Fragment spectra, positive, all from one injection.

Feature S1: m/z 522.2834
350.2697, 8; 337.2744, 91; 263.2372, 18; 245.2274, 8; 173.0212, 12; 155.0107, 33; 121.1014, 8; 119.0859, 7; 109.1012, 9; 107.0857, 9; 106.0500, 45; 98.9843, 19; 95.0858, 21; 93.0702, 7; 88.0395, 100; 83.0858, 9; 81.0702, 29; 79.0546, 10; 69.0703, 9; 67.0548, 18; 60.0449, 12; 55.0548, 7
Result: Tentatively the lipid LPS 18:2 (C24H44NO9P, [M+H]+). (p = 0.66). Retention 9.4 min.
Annotated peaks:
350.2697 C21H36NO3+
337.2744 C21H37O3+
263.2372 C18H31O+
245.2274 C18H29+
173.0212 C3H10O6P+
155.0107 C3H8O5P+
121.1014 C9H13+
119.0859 C9H11+
109.1012 C8H13+
107.0857 C8H11+
106.0500 C3H8NO3+
98.9843 H4O4P+
95.0858 C7H11+
93.0702 C7H9+
88.0395 C3H6NO2+
83.0858 C6H11+
81.0702 C6H9+
79.0546 C6H7+
69.0703 C5H9+
67.0548 C5H7+
60.0449 C2H6NO+
55.0548 C4H7+

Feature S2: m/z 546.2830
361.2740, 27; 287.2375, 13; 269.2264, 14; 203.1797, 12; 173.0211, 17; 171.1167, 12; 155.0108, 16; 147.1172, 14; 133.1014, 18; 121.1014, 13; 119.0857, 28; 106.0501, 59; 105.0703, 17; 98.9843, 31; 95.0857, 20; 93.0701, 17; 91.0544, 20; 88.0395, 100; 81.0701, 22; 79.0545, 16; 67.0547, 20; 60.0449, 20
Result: Tentatively the lipid LPS 20:4 (C26H44NO9P, [M+H]+). (p = 0.59). Retention 9.4 min.
Annotated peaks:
361.2740 C23H37O3+
287.2375 C20H31O+
269.2264 C20H29+
203.1797 C15H23+
173.0211 C3H10O6P+
171.1167 C13H15+
155.0108 C3H8O5P+
147.1172 C11H15+
133.1014 C10H13+
121.1014 C9H13+
119.0857 C9H11+
106.0501 C3H8NO3+
105.0703 C8H9+
98.9843 H4O4P+
95.0857 C7H11+
93.0701 C7H9+
91.0544 C7H7+
88.0395 C3H6NO2+
81.0701 C6H9+
79.0545 C6H7+
67.0547 C5H7+
60.0449 C2H6NO+

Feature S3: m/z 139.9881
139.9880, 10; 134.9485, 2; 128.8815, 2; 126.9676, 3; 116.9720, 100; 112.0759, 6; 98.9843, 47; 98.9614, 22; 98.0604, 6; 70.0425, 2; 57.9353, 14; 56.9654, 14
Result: Reads as inorganic or metal-containing ion. (p = 0.80). Retention 9.4 min.

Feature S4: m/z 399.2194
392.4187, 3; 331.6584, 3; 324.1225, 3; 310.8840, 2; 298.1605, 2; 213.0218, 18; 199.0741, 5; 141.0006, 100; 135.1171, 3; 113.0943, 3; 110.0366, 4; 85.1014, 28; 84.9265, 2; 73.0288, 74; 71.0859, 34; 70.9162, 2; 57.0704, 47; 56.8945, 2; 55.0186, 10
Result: Candidate ion formulas, none certain: C21H35O5S+ (72% of fragment height). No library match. Retention 9.5 min.

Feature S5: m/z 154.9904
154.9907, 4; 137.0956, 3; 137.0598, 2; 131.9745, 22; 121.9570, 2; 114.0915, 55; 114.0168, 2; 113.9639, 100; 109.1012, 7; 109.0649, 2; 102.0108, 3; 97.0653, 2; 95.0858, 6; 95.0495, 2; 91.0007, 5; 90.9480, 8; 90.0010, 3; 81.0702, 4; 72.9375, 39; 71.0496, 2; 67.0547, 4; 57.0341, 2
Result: Reads as iron adduct ion (FeC4H7N2O+). (p = 0.96). Retention 9.5 min.

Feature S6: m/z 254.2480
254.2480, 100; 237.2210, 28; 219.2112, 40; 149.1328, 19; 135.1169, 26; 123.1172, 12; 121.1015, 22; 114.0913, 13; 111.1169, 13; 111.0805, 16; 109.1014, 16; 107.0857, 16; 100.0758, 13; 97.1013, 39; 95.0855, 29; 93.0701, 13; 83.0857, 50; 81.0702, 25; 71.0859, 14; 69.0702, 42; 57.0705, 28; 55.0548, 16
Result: C16H32NO+; most likely C16H31NO as [M+H]+. No structure assigned. (p = 0.75). Retention 9.6 min.
Annotated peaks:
254.2480 C16H32NO+ precursor
237.2210 C16H29O+ (loss of NH3)
219.2112 C16H27+ (loss of H2O + NH3)
135.1169 C10H15+
123.1172 C9H15+
121.1015 C9H13+
114.0913 C6H12NO+
111.1169 C8H15+
111.0805 C7H11O+
109.1014 C8H13+
107.0857 C8H11+
100.0758 C5H10NO+
97.1013 C7H13+
95.0855 C7H11+
93.0701 C7H9+
83.0857 C6H11+
81.0702 C6H9+
71.0859 C5H11+
69.0702 C5H9+
57.0705 C4H9+
55.0548 C4H7+

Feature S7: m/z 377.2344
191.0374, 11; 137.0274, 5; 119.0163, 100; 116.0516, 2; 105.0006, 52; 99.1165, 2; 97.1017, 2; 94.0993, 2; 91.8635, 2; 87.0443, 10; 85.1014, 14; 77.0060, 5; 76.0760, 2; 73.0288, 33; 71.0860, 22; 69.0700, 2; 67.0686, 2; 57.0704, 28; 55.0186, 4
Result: C19H37O5S+; most likely C19H36O5S as [M+H]+. No structure assigned. (p = 0.89). Retention 9.6 min.
Annotated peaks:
191.0374 C7H11O4S+
137.0274 C4H9O3S+
119.0163 C4H7O2S+
105.0006 C3H5O2S+
87.0443 C4H7O2+
85.1014 C6H13+
77.0060 C2H5OS+
73.0288 C3H5O2+
71.0860 C5H11+
57.0704 C4H9+
55.0186 C3H3O+

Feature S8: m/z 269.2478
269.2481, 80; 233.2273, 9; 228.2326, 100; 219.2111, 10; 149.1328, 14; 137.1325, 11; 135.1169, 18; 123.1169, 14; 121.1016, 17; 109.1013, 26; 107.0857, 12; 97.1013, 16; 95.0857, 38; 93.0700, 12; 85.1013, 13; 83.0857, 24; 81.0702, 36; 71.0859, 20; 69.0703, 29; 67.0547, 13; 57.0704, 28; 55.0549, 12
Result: The ion is C17H33O2+. (p = 0.99). Retention 9.6 min.
Annotated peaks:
269.2481 C17H33O2+ precursor
233.2273 C17H29+ (loss of 2 H2O)
219.2111 C16H27+ (loss of CH6O2)
137.1325 C10H17+
135.1169 C10H15+
123.1169 C9H15+
121.1016 C9H13+
109.1013 C8H13+
107.0857 C8H11+
97.1013 C7H13+
95.0857 C7H11+
93.0700 C7H9+
85.1013 C6H13+
83.0857 C6H11+
81.0702 C6H9+
71.0859 C5H11+
69.0703 C5H9+
67.0547 C5H7+
57.0704 C4H9+
55.0549 C4H7+

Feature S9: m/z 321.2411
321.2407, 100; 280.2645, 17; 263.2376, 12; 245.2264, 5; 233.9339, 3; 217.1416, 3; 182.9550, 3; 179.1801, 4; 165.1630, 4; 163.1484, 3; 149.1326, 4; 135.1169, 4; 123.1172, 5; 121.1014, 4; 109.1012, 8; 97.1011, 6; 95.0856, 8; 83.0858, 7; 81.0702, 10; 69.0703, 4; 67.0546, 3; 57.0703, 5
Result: C18H34NaO3+; most likely C18H34O3 as [M+Na]+. No structure assigned. Likely class: Fatty Acyls. Another ion of the same compound would help confirm this. (p = 0.73). Retention 9.7 min.
Annotated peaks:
321.2407 C18H34NaO3+ precursor
263.2376 C18H31O+ (loss of H3NaO2)
245.2264 C18H29+ (loss of H5NaO3)
179.1801 C13H23+
165.1630 C12H21+
163.1484 C12H19+
149.1326 C11H17+
135.1169 C10H15+
123.1172 C9H15+
121.1014 C9H13+
109.1012 C8H13+
97.1011 C7H13+
95.0856 C7H11+
83.0858 C6H11+
81.0702 C6H9+
69.0703 C5H9+
67.0546 C5H7+
57.0703 C4H9+

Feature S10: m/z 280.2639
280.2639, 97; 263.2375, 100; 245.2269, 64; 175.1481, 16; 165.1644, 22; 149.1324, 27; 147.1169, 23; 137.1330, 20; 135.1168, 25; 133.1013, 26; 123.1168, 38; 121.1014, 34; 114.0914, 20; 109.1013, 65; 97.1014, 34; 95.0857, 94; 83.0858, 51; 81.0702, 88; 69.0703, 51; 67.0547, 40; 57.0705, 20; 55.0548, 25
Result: Tentatively the lipid FA 18:2 amide (C18H33NO, [M+H]+). (p = 0.66). Retention 9.9 min.
Annotated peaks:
280.2639 C18H34NO+ precursor
263.2375 C18H31O+ (loss of NH3)
245.2269 C18H29+ (loss of H2O + NH3)
165.1644 C12H21+
149.1324 C11H17+
147.1169 C11H15+
137.1330 C10H17+
135.1168 C10H15+
133.1013 C10H13+
123.1168 C9H15+
121.1014 C9H13+
114.0914 C6H12NO+
109.1013 C8H13+
97.1014 C7H13+
95.0857 C7H11+
83.0858 C6H11+
81.0702 C6H9+
69.0703 C5H9+
67.0547 C5H7+
57.0705 C4H9+
55.0548 C4H7+

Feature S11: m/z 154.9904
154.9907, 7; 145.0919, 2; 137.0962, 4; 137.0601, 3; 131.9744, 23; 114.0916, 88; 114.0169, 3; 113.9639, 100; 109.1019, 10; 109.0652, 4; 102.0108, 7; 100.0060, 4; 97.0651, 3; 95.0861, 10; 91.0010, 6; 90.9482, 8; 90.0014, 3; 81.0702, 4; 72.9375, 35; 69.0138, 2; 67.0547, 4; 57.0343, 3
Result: Reads as iron adduct ion (FeC4H7N2O+). (p = 0.96). Retention 9.9 min.

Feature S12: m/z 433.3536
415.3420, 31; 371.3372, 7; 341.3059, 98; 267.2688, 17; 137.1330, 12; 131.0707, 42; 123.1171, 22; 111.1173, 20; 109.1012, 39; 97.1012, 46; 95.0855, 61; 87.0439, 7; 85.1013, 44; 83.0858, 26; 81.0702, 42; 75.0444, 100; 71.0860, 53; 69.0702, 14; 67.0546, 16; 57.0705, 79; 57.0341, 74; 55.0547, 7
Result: [M+H]+ of C24H48O6; a weak lead is 3-(2,3-Dihydroxypropoxy)-2-hydroxypropyl stearate, CCCCCCCCCCCCCCCCCC(=O)OCC(O)COCC(O)CO or something close to it. (p = 0.59). Retention 10.2 min.
Ranked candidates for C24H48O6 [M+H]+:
3-(2,3-Dihydroxypropoxy)-2-hydroxypropyl stearate, CCCCCCCCCCCCCCCCCC(=O)OCC(O)COCC(O)CO 59%
[2-(2,3-dihydroxypropoxy)-3-hydroxypropyl] octadecanoate, CCCCCCCCCCCCCCCCCC(=O)OCC(CO)OCC(O)CO 7%
CCCCCCCCCCCCCCCCCC(=O)OC(CO)COCC(O)CO 6%
CC(C)CCCCCCCCCCCCCCC(=O)OCC(O)COCC(O)CO 3%
none of these 25%
Annotated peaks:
415.3420 C24H47O5+ (loss of H2O)
341.3059 C21H41O3+ (loss of C3H8O3)
267.2688 C18H35O+
137.1330 C10H17+
131.0707 C6H11O3+
123.1171 C9H15+
111.1173 C8H15+
109.1012 C8H13+
97.1012 C7H13+
95.0855 C7H11+
87.0439 C4H7O2+
85.1013 C6H13+
83.0858 C6H11+
81.0702 C6H9+
75.0444 C3H7O2+
71.0860 C5H11+
69.0702 C5H9+
67.0546 C5H7+
57.0705 C4H9+
57.0341 C3H5O+
55.0547 C4H7+

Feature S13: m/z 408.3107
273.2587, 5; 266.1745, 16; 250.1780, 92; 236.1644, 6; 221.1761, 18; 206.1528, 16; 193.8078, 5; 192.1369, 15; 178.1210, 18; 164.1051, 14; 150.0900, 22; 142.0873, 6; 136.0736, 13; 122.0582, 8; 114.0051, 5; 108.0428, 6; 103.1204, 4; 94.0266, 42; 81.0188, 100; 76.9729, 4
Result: Best ion formula, uncertain: C24H42NO4+. This scan alone may not settle the call. (p = 0.56). Retention 10.3 min.
Annotated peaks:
273.2587 C20H33+
266.1745 C15H24NO3+
236.1644 C14H22NO2+
142.0873 C7H12NO2+
81.0188 CH5O4+

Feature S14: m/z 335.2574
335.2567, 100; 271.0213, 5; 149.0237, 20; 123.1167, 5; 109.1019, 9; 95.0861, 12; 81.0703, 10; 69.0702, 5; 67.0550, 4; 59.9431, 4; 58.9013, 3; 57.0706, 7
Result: Best ion formula, uncertain: C19H36NaO3+. Another ion of the same compound would help confirm this. (p = 0.72). Retention 10.3 min.
Annotated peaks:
335.2567 C19H36NaO3+ precursor
123.1167 C9H15+
109.1019 C8H13+
95.0861 C7H11+
81.0703 C6H9+
69.0702 C5H9+
67.0550 C5H7+
57.0706 C4H9+

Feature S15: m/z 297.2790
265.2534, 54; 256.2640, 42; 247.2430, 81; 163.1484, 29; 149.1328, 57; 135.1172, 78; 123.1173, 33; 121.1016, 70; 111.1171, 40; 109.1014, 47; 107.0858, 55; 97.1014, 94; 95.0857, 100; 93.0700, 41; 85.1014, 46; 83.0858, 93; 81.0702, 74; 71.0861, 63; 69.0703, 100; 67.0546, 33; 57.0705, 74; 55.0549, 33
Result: Tentatively the lipid FA 18:1 methyl ester (C19H36O2, [M+H]+). (p = 0.65). Retention 10.3 min.
Annotated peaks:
265.2534 C18H33O+ (loss of CH4O)
247.2430 C18H31+ (loss of CH6O2)
163.1484 C12H19+
149.1328 C11H17+
135.1172 C10H15+
123.1173 C9H15+
121.1016 C9H13+
111.1171 C8H15+
109.1014 C8H13+
107.0858 C8H11+
97.1014 C7H13+
95.0857 C7H11+
93.0700 C7H9+
85.1014 C6H13+
83.0858 C6H11+
81.0702 C6H9+
71.0861 C5H11+
69.0703 C5H9+
67.0546 C5H7+
57.0705 C4H9+
55.0549 C4H7+

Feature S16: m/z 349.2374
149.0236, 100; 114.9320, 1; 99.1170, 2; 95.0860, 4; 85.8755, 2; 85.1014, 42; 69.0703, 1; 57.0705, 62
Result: [M+H]+ of C21H32O4; a weak lead is 2-O-(8-methylnonyl) 1-O-propyl benzene-1,2-dicarboxylate, CCCOC(=O)c1ccccc1C(=O)OCCCCCCCC(C)C or something close to it. (p = 0.52). Retention 10.4 min.
Annotated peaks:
149.0236 C8H5O3+
85.1014 C6H13+
57.0705 C4H9+

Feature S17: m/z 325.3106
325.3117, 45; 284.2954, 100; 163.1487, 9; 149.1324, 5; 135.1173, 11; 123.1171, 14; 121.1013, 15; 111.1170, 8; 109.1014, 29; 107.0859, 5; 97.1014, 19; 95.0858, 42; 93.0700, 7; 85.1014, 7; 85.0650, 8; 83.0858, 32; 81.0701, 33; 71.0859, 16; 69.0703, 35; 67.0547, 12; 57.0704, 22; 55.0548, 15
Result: Best ion formula, uncertain: C21H41O2+. (p = 0.88). Retention 10.4 min.
Annotated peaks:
325.3117 C21H41O2+ precursor
163.1487 C12H19+
149.1324 C11H17+
135.1173 C10H15+
123.1171 C9H15+
121.1013 C9H13+
111.1170 C8H15+
109.1014 C8H13+
107.0859 C8H11+
97.1014 C7H13+
95.0858 C7H11+
93.0700 C7H9+
85.1014 C6H13+
85.0650 C5H9O+
83.0858 C6H11+
81.0701 C6H9+
71.0859 C5H11+
69.0703 C5H9+
67.0547 C5H7+
57.0704 C4H9+
55.0548 C4H7+

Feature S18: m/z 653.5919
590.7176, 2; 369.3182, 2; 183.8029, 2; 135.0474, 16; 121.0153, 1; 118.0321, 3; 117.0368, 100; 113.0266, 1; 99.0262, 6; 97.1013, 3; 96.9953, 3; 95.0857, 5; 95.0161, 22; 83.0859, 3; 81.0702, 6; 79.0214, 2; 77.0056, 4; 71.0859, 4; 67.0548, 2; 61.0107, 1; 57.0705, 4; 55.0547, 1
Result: Candidate ion formulas, none certain: C41H81O3S+ (89% of fragment height). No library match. Retention 10.4 min.

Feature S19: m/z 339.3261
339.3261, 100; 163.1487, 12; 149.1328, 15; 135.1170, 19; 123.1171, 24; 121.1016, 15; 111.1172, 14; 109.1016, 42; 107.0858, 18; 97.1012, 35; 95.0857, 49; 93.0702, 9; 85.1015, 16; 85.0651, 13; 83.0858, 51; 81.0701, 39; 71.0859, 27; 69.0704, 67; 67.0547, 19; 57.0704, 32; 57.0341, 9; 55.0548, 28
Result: [M+H-H2O]+ of C22H44O3; a weak lead is 8-hydroxydocosanoic acid, CCCCCCCCCCCCCCC(O)CCCCCCC(=O)O or something close to it. Likely class: Fatty Acyls. (p = 0.51). Retention 10.6 min.
Annotated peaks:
339.3261 C22H43O2+ precursor
163.1487 C12H19+
149.1328 C11H17+
135.1170 C10H15+
123.1171 C9H15+
121.1016 C9H13+
111.1172 C8H15+
109.1016 C8H13+
107.0858 C8H11+
97.1012 C7H13+
95.0857 C7H11+
93.0702 C7H9+
85.1015 C6H13+
85.0651 C5H9O+
83.0858 C6H11+
81.0701 C6H9+
71.0859 C5H11+
69.0704 C5H9+
67.0547 C5H7+
57.0704 C4H9+
57.0341 C3H5O+
55.0548 C4H7+

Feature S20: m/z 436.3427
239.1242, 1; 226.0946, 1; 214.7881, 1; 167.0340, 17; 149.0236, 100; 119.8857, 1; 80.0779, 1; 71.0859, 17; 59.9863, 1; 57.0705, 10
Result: C26H46NO4+; most likely C26H42O4 as [M+NH4]+. No structure assigned. (p = 0.93). Retention 10.8 min.
Ranked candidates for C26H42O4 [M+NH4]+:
Dinonyl phthalate, CCCCCCCCCOC(=O)c1ccccc1C(=O)OCCCCCCCCC 11%
Octyl decyl phthalate, CCCCCCCCCCOC(=O)c1ccccc1C(=O)OCCCCCCCC 5%
1-O-heptyl 2-O-undecyl benzene-1,2-dicarboxylate, CCCCCCCCCCCOC(=O)c1ccccc1C(=O)OCCCCCCC 4%
bis(2-ethylheptyl) benzene-1,2-dicarboxylate, CCCCCC(CC)COC(=O)c1ccccc1C(=O)OCC(CC)CCCCC 3%
none of these 77%
Annotated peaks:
167.0340 C8H7O4+
149.0236 C8H5O3+
71.0859 C5H11+
57.0705 C4H9+

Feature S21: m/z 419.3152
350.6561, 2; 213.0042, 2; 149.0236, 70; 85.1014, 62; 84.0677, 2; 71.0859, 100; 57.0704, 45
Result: Candidate ion formulas, none certain: C26H43O4+ (88% of fragment height). The first would be C26H42O4 as [M+H]+. Under C26H43O4+: fragments: 149.0236 C8H5O3+, 85.1014 C6H13+, 71.0859 C5H11+, 57.0704 C4H9+. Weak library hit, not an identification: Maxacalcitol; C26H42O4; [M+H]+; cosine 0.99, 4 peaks. Retention 10.9 min.

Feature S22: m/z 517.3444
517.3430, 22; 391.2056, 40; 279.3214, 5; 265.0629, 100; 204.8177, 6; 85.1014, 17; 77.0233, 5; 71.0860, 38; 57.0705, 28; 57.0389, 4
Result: Formula: undetermined. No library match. Retention 11.1 min.

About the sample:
Species: Mus musculus
MS platform: Q Exactive
Study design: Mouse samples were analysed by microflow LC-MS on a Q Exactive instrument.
Preparation in this study: Microflow LC on a Q Exactive.
Method: microflow LC, Q Exactive
Project: 07192021 samples QE data
Tags: mouse
